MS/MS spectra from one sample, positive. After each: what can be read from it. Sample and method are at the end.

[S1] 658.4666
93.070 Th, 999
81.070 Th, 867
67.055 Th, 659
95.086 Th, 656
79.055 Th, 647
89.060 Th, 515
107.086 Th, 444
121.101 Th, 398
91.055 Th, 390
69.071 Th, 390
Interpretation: Fragments with one fitting formula: 107.086 C8H11+, 95.086 C7H11+, 93.070 C7H9+, 91.055 C7H7+, 89.060 C4H9O2+, 81.070 C6H9+, 79.055 C6H7+, 69.071 C5H9+, 67.055 C5H7+. Often a marker: 91.055 (benzyl or tropylium), 89.060 (polyethylene glycol unit); isomers are possible. No formula scored well. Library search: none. RT 8.6 min.

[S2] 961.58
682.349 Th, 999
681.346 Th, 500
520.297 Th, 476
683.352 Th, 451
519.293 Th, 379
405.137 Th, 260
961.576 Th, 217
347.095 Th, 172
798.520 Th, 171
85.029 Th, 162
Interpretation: Fragments with one fitting formula: 85.029 C4H5O2+. No formula scored well. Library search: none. RT 8.5 min.

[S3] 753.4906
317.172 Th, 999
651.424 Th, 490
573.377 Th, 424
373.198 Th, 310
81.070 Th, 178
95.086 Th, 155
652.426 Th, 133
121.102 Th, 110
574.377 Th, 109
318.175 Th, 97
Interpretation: Fragments with one fitting formula: 95.086 C7H11+, 81.070 C6H9+. No formula scored well. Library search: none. RT 8.5 min.

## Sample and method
Species: Euphorbiaceae
MS platform: Q-Exactive Plus
Preparation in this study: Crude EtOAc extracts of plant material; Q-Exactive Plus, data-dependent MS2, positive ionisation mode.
Method: Q-Exactive Plus, ddMS2, positive mode
Setting: New Caledonia
Extract: ethyl acetate
Material: plant crude extract
Data set: New Caledonian Euphorbiaceae part1
MassIVE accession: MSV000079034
